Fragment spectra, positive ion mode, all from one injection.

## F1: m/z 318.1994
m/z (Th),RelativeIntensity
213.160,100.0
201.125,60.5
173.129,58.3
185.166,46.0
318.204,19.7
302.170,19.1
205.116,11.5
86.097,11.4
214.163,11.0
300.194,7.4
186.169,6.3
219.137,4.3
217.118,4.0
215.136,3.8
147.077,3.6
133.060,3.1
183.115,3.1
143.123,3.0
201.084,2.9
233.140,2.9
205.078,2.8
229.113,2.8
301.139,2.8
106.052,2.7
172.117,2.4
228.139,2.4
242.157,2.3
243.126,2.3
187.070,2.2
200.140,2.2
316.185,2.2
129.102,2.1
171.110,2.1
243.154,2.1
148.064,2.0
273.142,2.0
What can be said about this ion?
Tentatively Val-Ile-Ser, CCC(C)C(NC(=O)C(N)C(C)C)C(=O)NC(CO)C(=O)O or a related isomer (C14H27N3O5, [M+H]+). (p = 0.51). Eluted at 58 s.

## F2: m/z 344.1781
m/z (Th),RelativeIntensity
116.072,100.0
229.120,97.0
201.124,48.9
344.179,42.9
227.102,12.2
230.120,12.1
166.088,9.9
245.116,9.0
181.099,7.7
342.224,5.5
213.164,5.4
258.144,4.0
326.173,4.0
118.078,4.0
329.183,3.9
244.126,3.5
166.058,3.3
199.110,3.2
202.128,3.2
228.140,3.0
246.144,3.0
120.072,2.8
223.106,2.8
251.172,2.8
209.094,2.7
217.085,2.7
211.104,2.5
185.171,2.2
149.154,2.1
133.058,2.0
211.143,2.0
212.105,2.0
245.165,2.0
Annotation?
Tentatively Val-Glu-Pro, CC(C)C(N)C(=O)NC(CCC(=O)O)C(=O)N1CCCC1C(=O)O or a related isomer (C15H25N3O6, [M+H]+). Class: Carboxylic acids and derivatives. (p = 0.62). Eluted at 61 s.
Possible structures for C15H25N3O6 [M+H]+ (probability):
Val-Glu-Pro, CC(C)C(N)C(=O)NC(CCC(=O)O)C(=O)N1CCCC1C(=O)O: 0.62
Glu-Val-Pro, CC(C)C(NC(=O)C(N)CCC(=O)O)C(=O)N1CCCC1C(=O)O: 0.07
something else: 0.31

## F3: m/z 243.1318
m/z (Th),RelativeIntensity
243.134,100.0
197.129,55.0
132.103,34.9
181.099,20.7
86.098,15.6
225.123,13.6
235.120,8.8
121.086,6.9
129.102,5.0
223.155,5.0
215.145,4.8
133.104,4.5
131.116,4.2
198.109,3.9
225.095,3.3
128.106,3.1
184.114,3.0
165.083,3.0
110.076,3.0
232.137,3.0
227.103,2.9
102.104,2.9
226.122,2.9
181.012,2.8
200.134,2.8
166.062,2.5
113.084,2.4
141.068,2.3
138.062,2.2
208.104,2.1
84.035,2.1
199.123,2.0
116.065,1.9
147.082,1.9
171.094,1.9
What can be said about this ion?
Losses from the precursor: H2O to 225.123, CH2O2 to 197.129. Likely formula C11H18N2O4 ([M+H]+, ion C11H19N2O4+). Class: Carboxylic acids and derivatives. (p = 0.90). Eluted at 61 s.
Possible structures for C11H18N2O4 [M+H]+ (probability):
Pyroglutamylleucine, CC(C)CC(NC(=O)C1CCC(=O)N1)C(=O)O: 0.39
PyroglutamylIsoleucine, CCC(C)C(NC(=O)C1CCC(=O)N1)C(=O)O: 0.18
2-[(5-oxopyrrolidine-2-carbonyl)amino]hexanoic acid, CCCCC(NC(=O)C1CCC(=O)N1)C(=O)O: 0.03
something else: 0.40

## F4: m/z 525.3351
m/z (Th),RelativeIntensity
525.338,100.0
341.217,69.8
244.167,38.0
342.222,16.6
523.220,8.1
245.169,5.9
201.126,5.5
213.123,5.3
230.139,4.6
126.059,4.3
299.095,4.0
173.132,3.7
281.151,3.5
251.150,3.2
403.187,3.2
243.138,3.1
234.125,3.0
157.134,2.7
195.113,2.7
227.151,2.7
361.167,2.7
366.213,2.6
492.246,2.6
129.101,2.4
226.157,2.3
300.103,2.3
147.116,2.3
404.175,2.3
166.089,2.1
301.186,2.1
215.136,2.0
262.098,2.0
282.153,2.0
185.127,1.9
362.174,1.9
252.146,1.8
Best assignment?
Best ion formula, uncertain: C25H45N6O6+. (p = 0.51). Eluted at 63 s.

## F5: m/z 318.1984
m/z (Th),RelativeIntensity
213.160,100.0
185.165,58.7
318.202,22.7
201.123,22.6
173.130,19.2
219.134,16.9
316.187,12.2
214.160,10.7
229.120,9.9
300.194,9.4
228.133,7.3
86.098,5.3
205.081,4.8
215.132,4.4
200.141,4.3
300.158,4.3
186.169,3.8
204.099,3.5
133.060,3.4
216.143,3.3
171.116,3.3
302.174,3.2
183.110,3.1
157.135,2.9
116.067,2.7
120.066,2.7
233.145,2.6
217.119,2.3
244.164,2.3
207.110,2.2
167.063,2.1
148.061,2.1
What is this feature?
Tentatively Val-Ile-Ser, CCC(C)C(NC(=O)C(N)C(C)C)C(=O)NC(CO)C(=O)O or a related isomer (C14H27N3O5, [M+H]+). (p = 0.52). Eluted at 65 s.

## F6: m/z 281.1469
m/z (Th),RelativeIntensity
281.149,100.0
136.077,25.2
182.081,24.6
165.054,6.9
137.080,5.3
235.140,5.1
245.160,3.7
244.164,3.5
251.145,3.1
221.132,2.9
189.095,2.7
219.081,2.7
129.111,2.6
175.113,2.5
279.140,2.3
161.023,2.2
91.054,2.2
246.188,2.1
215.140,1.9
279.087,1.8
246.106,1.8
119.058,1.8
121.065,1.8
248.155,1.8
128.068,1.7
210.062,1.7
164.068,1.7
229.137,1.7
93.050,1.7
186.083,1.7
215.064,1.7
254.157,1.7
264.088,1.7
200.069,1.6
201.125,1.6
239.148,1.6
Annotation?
Likely formula C14H20N2O4 ([M+H]+, ion C14H21N2O4+). (p = 0.81). Eluted at 65 s.
Possible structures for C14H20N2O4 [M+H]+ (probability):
2-(5-aminopentanoylamino)-3-(4-hydroxyphenyl)propanoic acid, NCCCCC(=O)NC(Cc1ccc(O)cc1)C(=O)O: 0.14
2-(3-aminopentanoylamino)-3-(4-hydroxyphenyl)propanoic acid, CCC(N)CC(=O)NC(Cc1ccc(O)cc1)C(=O)O: 0.10
2-(4-aminopentanoylamino)-3-(4-hydroxyphenyl)propanoic acid, CC(N)CCC(=O)NC(Cc1ccc(O)cc1)C(=O)O: 0.07
CC(N)C(C)C(=O)NC(Cc1ccc(O)cc1)C(=O)O: 0.07
CCNCCC(=O)NC(Cc1ccc(O)cc1)C(=O)O: 0.07
something else: 0.55

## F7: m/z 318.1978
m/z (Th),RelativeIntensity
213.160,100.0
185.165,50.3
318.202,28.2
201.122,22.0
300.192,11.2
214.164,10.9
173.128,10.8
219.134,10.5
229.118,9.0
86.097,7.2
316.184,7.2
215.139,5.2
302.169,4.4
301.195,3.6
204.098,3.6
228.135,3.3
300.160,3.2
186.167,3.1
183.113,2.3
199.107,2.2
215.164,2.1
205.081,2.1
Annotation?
Losses from the precursor: H2O to 300.192. Tentatively Val-Ile-Ser, CCC(C)C(NC(=O)C(N)C(C)C)C(=O)NC(CO)C(=O)O or a related isomer (C14H27N3O5, [M+H]+). (p = 0.52). Eluted at 65 s.

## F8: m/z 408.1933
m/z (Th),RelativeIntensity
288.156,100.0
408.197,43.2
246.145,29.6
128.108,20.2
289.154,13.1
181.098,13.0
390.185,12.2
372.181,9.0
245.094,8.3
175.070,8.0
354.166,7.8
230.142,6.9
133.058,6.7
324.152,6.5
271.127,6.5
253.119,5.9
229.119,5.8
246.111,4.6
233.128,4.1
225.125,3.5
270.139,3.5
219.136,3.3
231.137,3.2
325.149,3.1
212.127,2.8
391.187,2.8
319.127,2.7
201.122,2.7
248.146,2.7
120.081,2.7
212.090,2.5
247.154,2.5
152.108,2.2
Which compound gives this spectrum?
Losses from the precursor: H2O to 390.185, C6H10O5 to 246.145. No formula scored well. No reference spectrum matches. Eluted at 66 s.

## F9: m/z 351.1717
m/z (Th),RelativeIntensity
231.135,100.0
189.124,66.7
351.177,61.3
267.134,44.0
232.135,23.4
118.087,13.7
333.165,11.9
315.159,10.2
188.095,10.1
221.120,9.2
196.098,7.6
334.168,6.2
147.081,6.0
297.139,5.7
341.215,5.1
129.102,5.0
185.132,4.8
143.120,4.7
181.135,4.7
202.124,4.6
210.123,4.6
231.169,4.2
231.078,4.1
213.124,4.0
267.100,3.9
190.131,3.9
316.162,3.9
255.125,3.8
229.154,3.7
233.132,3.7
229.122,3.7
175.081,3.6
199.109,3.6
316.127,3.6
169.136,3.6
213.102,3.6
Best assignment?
Losses from the precursor: H2O to 333.165, C6H10O5 to 189.124. Fragments with one fitting formula: 118.087 C5H12NO2+. No formula scored well. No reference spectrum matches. Eluted at 68 s.

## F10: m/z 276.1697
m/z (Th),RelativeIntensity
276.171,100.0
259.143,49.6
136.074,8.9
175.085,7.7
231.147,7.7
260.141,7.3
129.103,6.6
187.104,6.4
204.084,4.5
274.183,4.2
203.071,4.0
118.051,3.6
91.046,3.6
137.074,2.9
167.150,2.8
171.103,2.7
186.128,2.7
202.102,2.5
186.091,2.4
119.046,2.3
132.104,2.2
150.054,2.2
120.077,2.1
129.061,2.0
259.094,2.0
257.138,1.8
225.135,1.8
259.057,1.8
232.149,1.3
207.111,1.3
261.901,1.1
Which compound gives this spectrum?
Likely formula C15H21N3O2 ([M+H]+, ion C15H22N3O2+). This scan alone may not settle the call. (p = 0.72). Eluted at 75 s.

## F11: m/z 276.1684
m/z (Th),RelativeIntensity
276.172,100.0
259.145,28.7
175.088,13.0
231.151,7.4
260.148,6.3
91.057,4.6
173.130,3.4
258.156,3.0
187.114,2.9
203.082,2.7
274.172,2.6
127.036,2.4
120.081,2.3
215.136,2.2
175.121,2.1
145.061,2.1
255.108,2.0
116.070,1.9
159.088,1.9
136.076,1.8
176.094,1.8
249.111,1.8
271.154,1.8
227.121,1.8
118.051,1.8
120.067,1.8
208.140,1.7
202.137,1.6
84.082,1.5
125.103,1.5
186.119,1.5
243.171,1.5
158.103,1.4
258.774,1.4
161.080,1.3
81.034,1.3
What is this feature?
Losses from the precursor: NH3 to 259.145, CH3NO to 231.151. Likely formula C15H21N3O2 ([M+H]+, ion C15H22N3O2+). (p = 0.77). Eluted at 75 s.

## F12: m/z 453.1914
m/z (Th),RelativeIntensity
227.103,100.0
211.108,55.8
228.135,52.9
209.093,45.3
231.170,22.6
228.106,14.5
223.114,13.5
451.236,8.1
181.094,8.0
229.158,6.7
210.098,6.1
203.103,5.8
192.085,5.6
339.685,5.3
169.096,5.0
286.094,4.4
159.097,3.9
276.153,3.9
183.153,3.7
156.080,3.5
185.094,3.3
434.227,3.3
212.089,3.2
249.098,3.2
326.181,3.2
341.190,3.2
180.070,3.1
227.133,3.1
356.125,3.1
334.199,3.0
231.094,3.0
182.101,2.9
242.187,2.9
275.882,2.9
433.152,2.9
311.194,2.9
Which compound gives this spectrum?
Best ion formula, uncertain: C20H29N4O8+. This scan alone may not settle the call. (p = 0.76). Eluted at 75 s.

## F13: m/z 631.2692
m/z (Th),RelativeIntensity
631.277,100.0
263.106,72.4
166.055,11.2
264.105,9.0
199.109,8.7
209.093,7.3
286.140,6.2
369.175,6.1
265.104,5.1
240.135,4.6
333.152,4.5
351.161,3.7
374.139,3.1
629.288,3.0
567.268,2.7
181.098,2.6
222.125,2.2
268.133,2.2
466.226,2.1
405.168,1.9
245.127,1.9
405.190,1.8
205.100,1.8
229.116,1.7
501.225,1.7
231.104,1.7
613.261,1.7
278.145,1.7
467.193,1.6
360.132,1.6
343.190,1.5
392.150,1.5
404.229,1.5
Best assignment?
Likely formula C26H42N6O10S ([M+H]+, ion C26H43N6O10S+). (p = 0.89). Eluted at 76 s.
Possible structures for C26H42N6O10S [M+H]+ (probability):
CS(=O)CCC(NC(=O)C1CCCN1C(=O)C(CCC(=O)O)NC(=O)C(CCCCN)NC(=O)C1CCC(=O)N1)C(=O)O (in silico): 0.23
something else: 0.77

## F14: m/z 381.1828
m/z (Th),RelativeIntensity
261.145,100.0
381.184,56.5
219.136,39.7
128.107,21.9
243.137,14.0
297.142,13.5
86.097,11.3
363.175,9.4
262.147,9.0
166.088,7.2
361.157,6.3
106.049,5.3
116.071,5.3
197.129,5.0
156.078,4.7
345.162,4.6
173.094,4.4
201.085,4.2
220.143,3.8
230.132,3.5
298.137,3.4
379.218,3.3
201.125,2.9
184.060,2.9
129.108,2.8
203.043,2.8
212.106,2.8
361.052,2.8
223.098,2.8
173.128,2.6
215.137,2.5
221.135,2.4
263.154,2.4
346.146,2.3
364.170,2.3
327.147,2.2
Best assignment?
Losses from the precursor: C6H10O5 to 219.136. Fragments with one fitting formula: 116.071 C5H10NO2+, 106.049 C3H8NO3+, 86.097 C5H12N+. Formula candidates: C19H29N2O4S+, score 0.29. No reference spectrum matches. Eluted at 77 s.

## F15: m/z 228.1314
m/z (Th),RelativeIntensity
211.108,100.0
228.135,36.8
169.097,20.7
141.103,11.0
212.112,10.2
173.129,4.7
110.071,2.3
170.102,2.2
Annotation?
Losses from the precursor: NH3 to 211.108. Likely formula C10H17N3O3 ([M+H]+, ion C10H18N3O3+). (p = 0.87). Eluted at 79 s.
Possible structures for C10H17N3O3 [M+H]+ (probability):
Cordycedipeptide A, CCC(C)C1NC(=O)C(CC(N)=O)NC1=O: 0.34
CC(C)CC1NC(=O)C(CC(N)=O)NC1=O: 0.12
something else: 0.54

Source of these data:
MS platform: maXis
Preparation in this study: Mouse samples and SA113 culture extracts (EtOAc/CHCl3 or MeOH) analysed by LC-MS on a maXis qTOF instrument.
Sample metadata: extract: methanol; run type: medium control; strain: SA113
Study: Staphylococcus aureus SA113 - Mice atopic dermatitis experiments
Keywords: atopic dermatitis, Staphylococcus aureus
